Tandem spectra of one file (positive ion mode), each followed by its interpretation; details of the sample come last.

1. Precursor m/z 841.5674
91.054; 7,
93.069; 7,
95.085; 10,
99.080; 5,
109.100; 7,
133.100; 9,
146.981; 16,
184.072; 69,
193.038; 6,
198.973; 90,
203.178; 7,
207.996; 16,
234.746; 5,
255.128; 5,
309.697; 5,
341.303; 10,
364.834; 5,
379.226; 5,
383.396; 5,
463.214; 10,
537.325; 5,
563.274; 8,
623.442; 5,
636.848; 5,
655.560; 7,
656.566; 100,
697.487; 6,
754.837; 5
By mass alone: 133.100 C10H13+, 109.100 C8H13+, 95.085 C7H11+, 93.069 C7H9+, 91.054 C7H7+. Formula: undetermined. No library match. RT 40.9 min.

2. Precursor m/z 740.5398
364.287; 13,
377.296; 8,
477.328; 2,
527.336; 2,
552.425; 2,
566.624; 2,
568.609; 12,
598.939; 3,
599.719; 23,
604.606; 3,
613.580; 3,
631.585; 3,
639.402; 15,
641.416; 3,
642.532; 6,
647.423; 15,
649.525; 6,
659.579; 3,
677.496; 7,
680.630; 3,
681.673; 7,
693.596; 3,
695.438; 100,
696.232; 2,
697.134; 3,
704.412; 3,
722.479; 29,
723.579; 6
Best ion formula, uncertain: C38H79NO10P+. Much of the strong signal is not assigned to this ion. RT 43.6 min.

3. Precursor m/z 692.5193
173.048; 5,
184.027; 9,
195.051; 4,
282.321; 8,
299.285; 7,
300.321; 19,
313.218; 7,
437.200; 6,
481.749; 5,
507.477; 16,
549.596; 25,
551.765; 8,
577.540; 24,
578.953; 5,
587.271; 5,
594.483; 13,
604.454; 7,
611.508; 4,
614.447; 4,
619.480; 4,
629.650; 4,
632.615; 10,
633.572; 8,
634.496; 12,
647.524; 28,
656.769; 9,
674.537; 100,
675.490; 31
The ion is C37H75NO8P+. A better scan would help confirm this. RT 42.1 min.

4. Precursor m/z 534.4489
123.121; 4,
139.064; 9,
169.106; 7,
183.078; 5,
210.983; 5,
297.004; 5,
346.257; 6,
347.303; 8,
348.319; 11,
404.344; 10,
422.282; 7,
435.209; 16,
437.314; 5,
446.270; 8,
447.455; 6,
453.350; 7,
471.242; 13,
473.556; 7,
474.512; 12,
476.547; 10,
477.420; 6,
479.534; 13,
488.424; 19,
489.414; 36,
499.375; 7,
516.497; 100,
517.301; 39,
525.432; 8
Best ion formula, uncertain: C33H60NO4+. Much of the strong signal is not assigned to this ion. RT 42.4 min.

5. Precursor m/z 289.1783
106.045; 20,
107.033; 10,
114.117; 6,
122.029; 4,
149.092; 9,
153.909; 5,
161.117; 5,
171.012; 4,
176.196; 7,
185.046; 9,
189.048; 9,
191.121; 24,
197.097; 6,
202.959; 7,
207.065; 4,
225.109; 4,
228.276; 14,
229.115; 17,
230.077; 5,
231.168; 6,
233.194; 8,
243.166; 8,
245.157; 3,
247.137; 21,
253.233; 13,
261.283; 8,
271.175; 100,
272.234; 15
Best ion formula, uncertain: C18H25O3+. Much of the strong signal is not assigned to this ion. RT 38.0 min.

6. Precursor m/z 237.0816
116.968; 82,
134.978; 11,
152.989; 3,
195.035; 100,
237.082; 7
Reads as calcium adduct ion (CaC8H21O3S+). (p = 0.93). RT 37.2 min.

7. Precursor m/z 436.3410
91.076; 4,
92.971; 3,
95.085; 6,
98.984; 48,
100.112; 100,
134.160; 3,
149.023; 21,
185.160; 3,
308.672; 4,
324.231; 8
By mass alone: 100.112 C6H14N+, 95.085 C7H11+. Formula: undetermined. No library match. RT 40.3 min.

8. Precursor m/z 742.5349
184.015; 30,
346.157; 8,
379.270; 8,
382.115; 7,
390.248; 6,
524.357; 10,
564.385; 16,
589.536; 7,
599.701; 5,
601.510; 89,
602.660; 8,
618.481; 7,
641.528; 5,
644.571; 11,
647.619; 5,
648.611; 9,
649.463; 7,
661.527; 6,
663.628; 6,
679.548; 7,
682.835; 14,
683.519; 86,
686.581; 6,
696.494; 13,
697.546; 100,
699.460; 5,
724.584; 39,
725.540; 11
Best ion formula, uncertain: C41H77NO8P+. RT 42.4 min.

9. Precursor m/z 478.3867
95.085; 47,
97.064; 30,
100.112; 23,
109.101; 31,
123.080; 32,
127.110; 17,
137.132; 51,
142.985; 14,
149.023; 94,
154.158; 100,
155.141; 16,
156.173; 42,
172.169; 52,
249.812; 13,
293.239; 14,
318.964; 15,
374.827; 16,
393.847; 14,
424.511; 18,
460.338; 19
By mass alone: 154.158 C10H20N+, 137.132 C10H17+, 109.101 C8H13+, 100.112 C6H14N+, 95.085 C7H11+. Formula: undetermined. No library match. RT 38.8 min.

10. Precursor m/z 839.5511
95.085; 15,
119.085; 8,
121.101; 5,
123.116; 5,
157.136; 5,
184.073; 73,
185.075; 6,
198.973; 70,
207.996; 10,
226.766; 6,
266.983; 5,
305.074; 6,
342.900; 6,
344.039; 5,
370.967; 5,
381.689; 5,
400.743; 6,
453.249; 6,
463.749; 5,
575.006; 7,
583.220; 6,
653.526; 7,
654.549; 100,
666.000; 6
A weak lead: PS 39:6, C45H76NO10P, [M+NH4]+. A better scan would help confirm this. (p = 0.66). RT 37.9 min.
Annotated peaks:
  184.073 = C5H15NO4P+
  123.116 = C9H15+
  121.101 = C9H13+
  119.085 = C9H11+
  95.085 = C7H11+

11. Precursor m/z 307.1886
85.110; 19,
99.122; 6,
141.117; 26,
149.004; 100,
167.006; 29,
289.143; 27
Best ion formula, uncertain: C18H27O4+. This ion alone may not settle the call. Much of the strong signal is not assigned to this ion. RT 38.9 min.

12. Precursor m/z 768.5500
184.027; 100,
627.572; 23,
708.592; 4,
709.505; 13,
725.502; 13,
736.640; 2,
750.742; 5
Best ion formula, uncertain: C43H79NO8P+. RT 47.0 min.
Annotated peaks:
  709.505 = C40H72NO7P+•
  627.572 = C42H75O3+
  184.027 = C8H9O3P+•

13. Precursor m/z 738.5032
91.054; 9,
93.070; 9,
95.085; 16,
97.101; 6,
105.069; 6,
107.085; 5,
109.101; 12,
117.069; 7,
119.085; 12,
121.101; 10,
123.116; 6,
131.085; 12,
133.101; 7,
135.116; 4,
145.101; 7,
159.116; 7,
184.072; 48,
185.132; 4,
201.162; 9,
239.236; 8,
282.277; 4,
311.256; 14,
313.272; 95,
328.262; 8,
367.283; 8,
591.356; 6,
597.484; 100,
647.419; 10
The ion is C41H73NO8P+. Class: Glycerophospholipids. (p = 1.00). RT 46.6 min.
Annotated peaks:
  367.283 = C22H39O4+
  328.262 = C22H34NO+
  313.272 = C19H37O3+
  311.256 = C19H35O3+
  282.277 = C18H36NO+
  239.236 = C16H31O+
  201.162 = C15H21+
  185.132 = C14H17+
  184.072 = C5H15NO4P+
  159.116 = C12H15+
  145.101 = C11H13+
  133.101 = C10H13+
  131.085 = C10H11+
  123.116 = C9H15+
  121.101 = C9H13+
  119.085 = C9H11+
  117.069 = C9H9+
  109.101 = C8H13+
  107.085 = C8H11+
  105.069 = C8H9+
  97.101 = C7H13+
  95.085 = C7H11+
  93.070 = C7H9+
  91.054 = C7H7+

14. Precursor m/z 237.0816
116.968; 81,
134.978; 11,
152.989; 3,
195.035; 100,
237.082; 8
Reads as calcium adduct ion (CaC8H21O3S+). (p = 0.93). RT 40.5 min.

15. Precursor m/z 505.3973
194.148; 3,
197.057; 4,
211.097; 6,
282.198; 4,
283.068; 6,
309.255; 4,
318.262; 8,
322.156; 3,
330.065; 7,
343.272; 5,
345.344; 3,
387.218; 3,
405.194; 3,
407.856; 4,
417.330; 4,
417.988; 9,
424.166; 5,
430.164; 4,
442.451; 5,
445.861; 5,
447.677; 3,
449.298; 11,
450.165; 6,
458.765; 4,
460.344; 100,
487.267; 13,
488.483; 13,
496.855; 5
Best ion formula, uncertain: C30H53N2O4+. This ion alone may not settle the call. RT 39.9 min.

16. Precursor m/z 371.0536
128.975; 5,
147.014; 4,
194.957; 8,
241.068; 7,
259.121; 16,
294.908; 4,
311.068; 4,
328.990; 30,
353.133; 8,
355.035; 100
Likely metal adduct ion. A better scan would help confirm this. (p = 0.64). RT 40.7 min.

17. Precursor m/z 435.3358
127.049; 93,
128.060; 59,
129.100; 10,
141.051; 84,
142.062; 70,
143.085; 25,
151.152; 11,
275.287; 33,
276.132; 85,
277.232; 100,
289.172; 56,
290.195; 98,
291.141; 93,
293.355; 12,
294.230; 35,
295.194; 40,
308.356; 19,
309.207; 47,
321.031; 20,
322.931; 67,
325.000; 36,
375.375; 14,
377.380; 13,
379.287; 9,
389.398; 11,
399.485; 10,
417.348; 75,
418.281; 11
By mass alone: 143.085 C11H11+, 127.049 C5H7N2O2+. Formula: undetermined. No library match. RT 35.3 min.

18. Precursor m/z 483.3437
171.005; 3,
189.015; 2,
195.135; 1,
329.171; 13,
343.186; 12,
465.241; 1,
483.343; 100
[M+Na]+ of C29H48O4; a weak lead is 2-O-(8-methylnonyl) 1-O-undecyl benzene-1,2-dicarboxylate, CCCCCCCCCCCOC(=O)c1ccccc1C(=O)OCCCCCCCC(C)C or something close to it. Class: Benzene and substituted derivatives. (p = 0.52). RT 40.8 min.
Annotated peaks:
  483.343 = C29H48NaO4+ precursor
  343.186 = C19H28NaO4+
  329.171 = C18H26NaO4+
  195.135 = C10H20NaO2+
  189.015 = C8H6NaO4+
Structure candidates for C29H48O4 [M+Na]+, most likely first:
  1-O-decyl 2-O-undecyl benzene-1,2-dicarboxylate, CCCCCCCCCCCOC(=O)c1ccccc1C(=O)OCCCCCCCCCC 0.27
  1-O-decyl 2-O-(9-methyldecyl) benzene-1,2-dicarboxylate, CCCCCCCCCCOC(=O)c1ccccc1C(=O)OCCCCCCCCC(C)C 0.10
  CC(C)CCCCCCCCOC(=O)c1ccccc1C(=O)OCCCCCCCC(C)C 0.07
  2-O-(8-methylnonyl) 1-O-undecyl benzene-1,2-dicarboxylate, CCCCCCCCCCCOC(=O)c1ccccc1C(=O)OCCCCCCCC(C)C 0.05
  something else 0.51

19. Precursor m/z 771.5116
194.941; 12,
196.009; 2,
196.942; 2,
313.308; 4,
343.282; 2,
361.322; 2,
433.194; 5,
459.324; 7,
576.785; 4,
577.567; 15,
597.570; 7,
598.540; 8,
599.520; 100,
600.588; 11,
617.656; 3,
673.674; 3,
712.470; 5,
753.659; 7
Best ion formula, uncertain: C42H76O10P+. This ion alone may not settle the call. (p = 0.70). RT 38.8 min.
Annotated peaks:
  599.520 = C36H71O6+
  459.324 = C25H48O5P+

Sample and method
Source: Mus musculus
Acquired on: LTQ Orbitrap Velos Pro
Study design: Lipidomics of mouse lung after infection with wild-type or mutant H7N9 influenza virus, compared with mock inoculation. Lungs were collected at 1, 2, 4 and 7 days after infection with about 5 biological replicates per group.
Time: 2 days
Method: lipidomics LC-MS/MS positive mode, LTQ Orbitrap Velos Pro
Material: lung
Study: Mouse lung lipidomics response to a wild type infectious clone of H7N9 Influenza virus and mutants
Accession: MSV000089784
